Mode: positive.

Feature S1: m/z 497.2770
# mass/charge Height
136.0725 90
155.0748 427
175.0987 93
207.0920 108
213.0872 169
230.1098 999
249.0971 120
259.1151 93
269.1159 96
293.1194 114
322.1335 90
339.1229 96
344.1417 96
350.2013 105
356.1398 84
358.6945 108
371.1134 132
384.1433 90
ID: Tentative composition C22H37N6O7+. Possibly formed in the source. Estimated probability 0.69. Retention time: 2.1 min.

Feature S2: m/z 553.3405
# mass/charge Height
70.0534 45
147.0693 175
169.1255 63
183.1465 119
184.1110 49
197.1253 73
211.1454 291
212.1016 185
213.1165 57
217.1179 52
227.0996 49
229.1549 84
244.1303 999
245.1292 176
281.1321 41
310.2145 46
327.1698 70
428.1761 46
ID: C26H45N6O7+; most likely C26H44N6O7 as [M+H]+. No structure assigned. This scan alone may not settle the call. Estimated probability 0.84. Retention time: 2.2 min.
Possible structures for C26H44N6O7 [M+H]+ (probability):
39% CC(C)CC(N)C(=O)N1CCCC1C(=O)NC(C(=O)N1CCCC1C(=O)NC(CCC(N)=O)C(=O)O)C(C)C
5% CCC(C)C(N)C(=O)N1CCCC1C(=O)NC(C(=O)N1CCCC1C(=O)NC(CCC(N)=O)C(=O)O)C(C)C (in silico)
56% none of these

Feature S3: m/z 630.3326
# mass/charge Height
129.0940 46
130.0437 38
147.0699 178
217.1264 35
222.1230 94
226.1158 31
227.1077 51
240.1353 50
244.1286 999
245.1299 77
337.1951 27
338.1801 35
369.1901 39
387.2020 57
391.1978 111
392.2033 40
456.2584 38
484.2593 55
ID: Tentative composition C30H44N7O8+. This scan alone may not settle the call. Estimated probability 0.69. Retention time: 2.3 min.
Possible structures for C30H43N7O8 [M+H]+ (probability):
14% NCCCCC(NC(=O)C1CCC(=O)N1)C(=O)NC(Cc1ccccc1)C(=O)N1CCCC1C(=O)NC(CCC(N)=O)C(=O)O (in silico)
86% none of these

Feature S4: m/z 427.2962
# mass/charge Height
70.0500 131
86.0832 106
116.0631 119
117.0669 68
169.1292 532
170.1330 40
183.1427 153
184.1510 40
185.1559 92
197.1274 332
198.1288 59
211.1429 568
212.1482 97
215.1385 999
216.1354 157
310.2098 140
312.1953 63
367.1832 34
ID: C21H39N4O5+; most likely C21H38N4O5 as [M+H]+. No structure assigned. This scan alone may not settle the call. Estimated probability 0.87. Retention time: 2.5 min.
Possible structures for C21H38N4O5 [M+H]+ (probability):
4% CC(C)CC(N)C(=O)NC(C(=O)N1CCCC1C(=O)NC(C(=O)O)C(C)C)C(C)C (in silico)
3% CC(C)CC(NC(=O)C(N)C(C)C)C(=O)N1CCCC1C(=O)NC(C(=O)O)C(C)C
3% CCC(C)C(N)C(=O)NC(C(=O)N1CCCC1C(=O)NC(C(=O)O)C(C)C)C(C)C (in silico)
3% CCC(C)C(NC(=O)C(N)C(C)C)C(=O)N1CCCC1C(=O)NC(C(=O)O)C(C)C (in silico)
87% none of these

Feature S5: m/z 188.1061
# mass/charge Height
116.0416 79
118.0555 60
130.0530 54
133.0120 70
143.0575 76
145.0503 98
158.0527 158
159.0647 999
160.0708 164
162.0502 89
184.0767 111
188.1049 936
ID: Tentative composition C12H14NO+. This scan alone may not settle the call. Some main peaks are unassigned, so the spectrum may be mixed. Retention time: 2.6 min.

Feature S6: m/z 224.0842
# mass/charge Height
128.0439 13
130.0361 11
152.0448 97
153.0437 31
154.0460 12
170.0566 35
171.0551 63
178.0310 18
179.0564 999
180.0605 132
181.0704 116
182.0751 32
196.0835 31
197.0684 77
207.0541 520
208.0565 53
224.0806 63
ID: Tentative composition C13H10N3O+. This scan alone may not settle the call. Some main peaks are unassigned, so the spectrum may be mixed. Retention time: 3.1 min.

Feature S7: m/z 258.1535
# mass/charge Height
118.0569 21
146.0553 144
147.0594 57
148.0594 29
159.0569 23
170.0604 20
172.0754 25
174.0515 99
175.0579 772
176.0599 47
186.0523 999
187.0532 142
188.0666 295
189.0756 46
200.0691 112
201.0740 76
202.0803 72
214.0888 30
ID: Probably not a sample metabolite as such: calcium adduct ion, CaC13H25NNa+. Estimated probability 0.64. Retention time: 4.3 min.

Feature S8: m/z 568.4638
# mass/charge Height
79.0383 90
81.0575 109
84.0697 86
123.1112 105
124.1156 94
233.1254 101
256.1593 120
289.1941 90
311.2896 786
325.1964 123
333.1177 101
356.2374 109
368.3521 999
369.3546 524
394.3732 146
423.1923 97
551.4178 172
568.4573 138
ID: Tentative composition C33H62NO6+. This scan alone may not settle the call. Retention time: 6.2 min.

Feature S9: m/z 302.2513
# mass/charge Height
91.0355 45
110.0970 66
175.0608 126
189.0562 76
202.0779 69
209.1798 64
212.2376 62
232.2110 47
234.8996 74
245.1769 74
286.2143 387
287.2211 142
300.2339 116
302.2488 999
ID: Tentative composition C20H32NO+. This scan alone may not settle the call. Estimated probability 0.70. Retention time: 6.6 min.

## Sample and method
Species: Pseudomonas aeruginosa
Mass spectrometer: microTOF LC
Strain: PA14
Extract: ethyl acetate/methanol
Genotype: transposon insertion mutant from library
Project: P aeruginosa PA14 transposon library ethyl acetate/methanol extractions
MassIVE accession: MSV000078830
